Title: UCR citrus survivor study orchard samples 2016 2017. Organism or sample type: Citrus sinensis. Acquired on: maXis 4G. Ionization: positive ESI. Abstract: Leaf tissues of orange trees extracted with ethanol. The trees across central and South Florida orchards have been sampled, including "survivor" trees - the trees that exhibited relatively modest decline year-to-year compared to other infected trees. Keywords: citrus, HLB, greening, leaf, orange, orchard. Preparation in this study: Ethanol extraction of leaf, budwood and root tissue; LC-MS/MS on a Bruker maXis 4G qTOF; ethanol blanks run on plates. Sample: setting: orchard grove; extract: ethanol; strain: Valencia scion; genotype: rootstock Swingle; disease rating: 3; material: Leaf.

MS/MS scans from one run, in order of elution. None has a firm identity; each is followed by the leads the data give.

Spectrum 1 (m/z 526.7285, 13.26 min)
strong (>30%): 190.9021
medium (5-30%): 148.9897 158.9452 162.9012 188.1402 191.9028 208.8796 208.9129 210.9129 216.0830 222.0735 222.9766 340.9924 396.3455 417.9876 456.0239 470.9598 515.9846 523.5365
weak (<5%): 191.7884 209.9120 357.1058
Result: Likely inorganic or metal-containing ion. (p = 0.65)

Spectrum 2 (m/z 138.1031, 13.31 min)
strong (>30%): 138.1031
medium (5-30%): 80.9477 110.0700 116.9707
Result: Composition C7H12N3+; not identified further. This scan alone may not settle the call.

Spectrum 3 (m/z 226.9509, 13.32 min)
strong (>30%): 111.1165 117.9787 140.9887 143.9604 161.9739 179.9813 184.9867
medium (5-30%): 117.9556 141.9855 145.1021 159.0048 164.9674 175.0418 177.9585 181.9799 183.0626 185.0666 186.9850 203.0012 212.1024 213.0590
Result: Likely inorganic or metal-containing ion. This scan alone may not settle the call. (p = 0.75)

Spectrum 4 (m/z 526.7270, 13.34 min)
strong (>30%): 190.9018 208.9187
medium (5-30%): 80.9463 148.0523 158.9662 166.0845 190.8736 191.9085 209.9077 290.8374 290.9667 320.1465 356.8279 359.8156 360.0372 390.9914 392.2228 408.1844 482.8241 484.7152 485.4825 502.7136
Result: Likely inorganic or metal-containing ion. (p = 0.65)

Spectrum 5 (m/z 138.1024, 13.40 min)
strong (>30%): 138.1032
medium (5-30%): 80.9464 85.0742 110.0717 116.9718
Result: Tentative composition C7H12N3+.

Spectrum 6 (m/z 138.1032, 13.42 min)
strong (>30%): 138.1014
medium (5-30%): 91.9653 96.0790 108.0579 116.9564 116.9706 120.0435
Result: Tentative composition C7H12N3+. This scan alone may not settle the call.

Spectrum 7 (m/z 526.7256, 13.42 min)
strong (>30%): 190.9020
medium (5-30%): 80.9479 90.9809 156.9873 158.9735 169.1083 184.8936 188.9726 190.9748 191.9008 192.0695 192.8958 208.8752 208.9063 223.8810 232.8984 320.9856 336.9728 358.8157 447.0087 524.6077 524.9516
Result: Likely inorganic or metal-containing ion. (p = 0.65)

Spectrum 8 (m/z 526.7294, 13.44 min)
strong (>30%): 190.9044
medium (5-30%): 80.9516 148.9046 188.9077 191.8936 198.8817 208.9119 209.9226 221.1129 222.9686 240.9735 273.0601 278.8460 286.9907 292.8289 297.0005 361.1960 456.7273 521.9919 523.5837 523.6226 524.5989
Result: Likely inorganic or metal-containing ion. (p = 0.65)

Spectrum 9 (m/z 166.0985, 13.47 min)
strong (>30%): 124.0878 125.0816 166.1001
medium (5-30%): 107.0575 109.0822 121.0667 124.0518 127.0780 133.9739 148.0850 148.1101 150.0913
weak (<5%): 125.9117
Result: Mass differences fit C2H2O to 124.0878, C3H6 to 124.0518. Formula: undetermined. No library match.

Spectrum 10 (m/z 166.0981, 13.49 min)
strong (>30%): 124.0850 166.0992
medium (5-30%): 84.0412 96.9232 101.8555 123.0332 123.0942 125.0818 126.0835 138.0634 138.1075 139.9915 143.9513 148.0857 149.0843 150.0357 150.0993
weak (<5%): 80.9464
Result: Composition C8H12N3O+; not identified further. This scan alone may not settle the call.

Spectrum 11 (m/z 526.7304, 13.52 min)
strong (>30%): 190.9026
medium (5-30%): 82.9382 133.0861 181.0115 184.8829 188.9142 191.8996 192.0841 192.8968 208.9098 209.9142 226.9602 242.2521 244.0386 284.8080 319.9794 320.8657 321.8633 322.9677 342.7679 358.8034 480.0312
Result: Likely inorganic or metal-containing ion. (p = 0.65)

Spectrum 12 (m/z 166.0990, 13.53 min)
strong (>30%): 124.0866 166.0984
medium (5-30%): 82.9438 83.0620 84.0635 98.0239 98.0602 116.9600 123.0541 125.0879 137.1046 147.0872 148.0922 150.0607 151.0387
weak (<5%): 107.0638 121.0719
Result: By mass alone: 124.0866 C6H10N3+, 98.0602 C5H8NO+. Formula: undetermined. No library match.

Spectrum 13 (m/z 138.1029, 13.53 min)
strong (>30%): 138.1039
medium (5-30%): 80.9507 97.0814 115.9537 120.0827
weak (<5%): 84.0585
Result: Tentative composition C7H12N3+.

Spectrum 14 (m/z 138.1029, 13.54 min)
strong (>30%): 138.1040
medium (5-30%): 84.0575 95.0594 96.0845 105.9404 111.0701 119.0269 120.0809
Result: Tentative composition C7H12N3+.

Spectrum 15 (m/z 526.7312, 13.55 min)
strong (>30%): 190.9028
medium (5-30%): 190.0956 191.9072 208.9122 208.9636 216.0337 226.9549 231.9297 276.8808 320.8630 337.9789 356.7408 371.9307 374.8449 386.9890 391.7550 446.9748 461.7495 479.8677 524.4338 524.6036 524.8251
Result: Likely inorganic or metal-containing ion. (p = 0.65)

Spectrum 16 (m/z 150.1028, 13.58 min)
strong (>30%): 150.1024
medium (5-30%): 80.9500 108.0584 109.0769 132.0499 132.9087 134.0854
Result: Tentative composition C8H12N3+.

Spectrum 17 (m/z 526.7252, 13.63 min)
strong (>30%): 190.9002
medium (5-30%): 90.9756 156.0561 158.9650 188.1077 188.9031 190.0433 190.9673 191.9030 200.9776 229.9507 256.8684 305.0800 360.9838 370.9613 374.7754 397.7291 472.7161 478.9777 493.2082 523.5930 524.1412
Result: Likely inorganic or metal-containing ion. (p = 0.65)

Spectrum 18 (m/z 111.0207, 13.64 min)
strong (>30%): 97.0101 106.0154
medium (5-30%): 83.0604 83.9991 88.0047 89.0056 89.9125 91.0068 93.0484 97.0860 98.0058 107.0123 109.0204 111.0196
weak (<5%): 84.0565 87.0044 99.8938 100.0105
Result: Tentative composition C2H8O3P+. This scan alone may not settle the call. Much of the strong signal is not assigned to this ion.

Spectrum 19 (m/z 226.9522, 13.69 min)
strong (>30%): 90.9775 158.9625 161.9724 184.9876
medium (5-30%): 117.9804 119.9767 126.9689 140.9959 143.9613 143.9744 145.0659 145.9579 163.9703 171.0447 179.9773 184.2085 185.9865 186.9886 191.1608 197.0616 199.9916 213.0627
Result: Likely inorganic or metal-containing ion. (p = 0.80)

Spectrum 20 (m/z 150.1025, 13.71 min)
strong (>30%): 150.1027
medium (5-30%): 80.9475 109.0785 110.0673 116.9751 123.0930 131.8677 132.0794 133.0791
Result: Composition C8H12N3+; not identified further. This scan alone may not settle the call.

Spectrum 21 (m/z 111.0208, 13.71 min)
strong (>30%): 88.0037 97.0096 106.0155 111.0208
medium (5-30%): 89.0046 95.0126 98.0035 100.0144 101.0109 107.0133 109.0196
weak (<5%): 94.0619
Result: Tentative composition C2H8O3P+. This scan alone may not settle the call.

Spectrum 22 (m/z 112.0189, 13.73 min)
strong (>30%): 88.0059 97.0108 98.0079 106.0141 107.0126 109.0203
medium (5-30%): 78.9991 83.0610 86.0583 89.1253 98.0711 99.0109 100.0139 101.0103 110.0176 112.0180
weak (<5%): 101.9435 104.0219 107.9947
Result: Formula: undetermined. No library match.
